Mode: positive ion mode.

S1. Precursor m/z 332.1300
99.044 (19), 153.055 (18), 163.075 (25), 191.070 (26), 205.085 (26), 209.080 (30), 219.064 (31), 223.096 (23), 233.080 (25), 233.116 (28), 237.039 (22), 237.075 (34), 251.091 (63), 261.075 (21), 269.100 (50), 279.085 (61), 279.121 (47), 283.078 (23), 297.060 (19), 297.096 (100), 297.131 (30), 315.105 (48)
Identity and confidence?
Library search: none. Formula: undetermined. Low-mass fragments fit 99.044 C5H7O2+. Elutes at 191 s.

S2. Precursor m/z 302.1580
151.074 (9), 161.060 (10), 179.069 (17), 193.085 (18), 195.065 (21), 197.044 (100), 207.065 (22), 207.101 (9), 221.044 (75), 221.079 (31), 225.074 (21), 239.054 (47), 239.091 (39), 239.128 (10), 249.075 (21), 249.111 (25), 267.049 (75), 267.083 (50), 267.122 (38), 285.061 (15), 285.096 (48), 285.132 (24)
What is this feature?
Best ion formula, uncertain: C14H24NO6+. The call may need more than this one scan. Some main peaks are unassigned, so the spectrum may be mixed. Elutes at 193 s.

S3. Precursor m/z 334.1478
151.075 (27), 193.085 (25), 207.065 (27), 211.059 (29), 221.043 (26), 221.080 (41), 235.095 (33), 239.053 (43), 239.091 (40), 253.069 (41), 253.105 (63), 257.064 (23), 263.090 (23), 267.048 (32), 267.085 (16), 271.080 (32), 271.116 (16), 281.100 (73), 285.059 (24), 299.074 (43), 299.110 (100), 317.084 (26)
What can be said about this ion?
Likely metal adduct ion. Elutes at 203 s.

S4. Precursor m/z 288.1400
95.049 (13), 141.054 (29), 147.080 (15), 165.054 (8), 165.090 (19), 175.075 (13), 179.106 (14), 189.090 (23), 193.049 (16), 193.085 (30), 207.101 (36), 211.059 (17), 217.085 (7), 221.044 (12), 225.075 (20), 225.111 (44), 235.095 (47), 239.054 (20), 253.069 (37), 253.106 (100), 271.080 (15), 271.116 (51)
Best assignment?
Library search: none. Formula: undetermined. Low-mass fragments fit 95.049 C6H7O+. Elutes at 212 s.

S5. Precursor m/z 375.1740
81.070 (9, C6H9+), 88.039 (6, C3H6NO2+), 102.055 (20, C4H8NO2+), 148.060 (18, C5H10NO4+), 154.122 (4), 162.075 (5, C6H12NO4+), 168.101 (23, C9H14NO2+), 182.117 (29, C10H16NO2+), 210.112 (7, C11H16NO3+), 214.107 (20, C10H16NO4+), 228.122 (100, C11H18NO4+), 242.138 (17, C12H20NO4+), 375.176 (18, precursor)
Annotation?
C16H27N2O8+; most likely C16H26N2O8 as [M+H]+. No structure assigned. Elutes at 220 s.

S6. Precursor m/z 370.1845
89.059 (31, C4H9O2+), 103.039 (3), 117.054 (100, C5H9O3+), 133.085 (22, C6H13O3+), 161.079 (10, C7H13O4+), 177.111 (6, C8H17O4+), 249.074 (4), 263.089 (2), 273.110 (6, C16H17O4+ (C2H11NO3 lost)), 277.070 (4), 277.105 (4), 291.085 (6), 291.121 (8, C16H19O5+ (C2H9NO2 lost)), 295.080 (3), 301.106 (4), 309.093 (5), 309.130 (4), 319.082 (3), 319.115 (9), 337.090 (7), 337.125 (8), 355.195 (12)
Best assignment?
Best ion formula, uncertain: C18H28NO7+. Elutes at 232 s.

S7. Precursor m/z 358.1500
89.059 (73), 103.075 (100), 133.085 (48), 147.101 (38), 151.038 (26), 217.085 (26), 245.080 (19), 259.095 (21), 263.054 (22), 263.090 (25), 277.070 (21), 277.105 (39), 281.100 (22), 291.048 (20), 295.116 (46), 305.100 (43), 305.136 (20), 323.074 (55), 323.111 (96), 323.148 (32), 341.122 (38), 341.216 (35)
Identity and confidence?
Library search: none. Formula: undetermined. Low-mass fragments fit 147.101 C7H15O3+, 133.085 C6H13O3+, 103.075 C5H11O2+, 89.059 C4H9O2+. Elutes at 234 s.

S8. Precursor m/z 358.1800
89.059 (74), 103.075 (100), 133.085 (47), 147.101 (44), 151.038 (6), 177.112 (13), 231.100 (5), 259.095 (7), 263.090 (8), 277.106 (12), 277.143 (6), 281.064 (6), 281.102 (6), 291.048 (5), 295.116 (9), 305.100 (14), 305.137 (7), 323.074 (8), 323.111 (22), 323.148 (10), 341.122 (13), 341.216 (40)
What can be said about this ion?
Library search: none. Formula candidates: C12H28N3O9+ 0.14. Low-mass fragments fit 147.101 C7H15O3+, 133.085 C6H13O3+, 103.075 C5H11O2+, 89.059 C4H9O2+. Elutes at 236 s.

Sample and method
Source given for the study: environmental samples
MS platform: Q Exactive
Preparation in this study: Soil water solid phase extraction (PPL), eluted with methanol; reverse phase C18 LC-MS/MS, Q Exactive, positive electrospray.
This injection: method: C18 reverse phase, positive mode, Q Exactive; extract: solid phase extraction (PPL), methanol; material: soil dissolved organic matter
Data set: Soil DOM
Tags: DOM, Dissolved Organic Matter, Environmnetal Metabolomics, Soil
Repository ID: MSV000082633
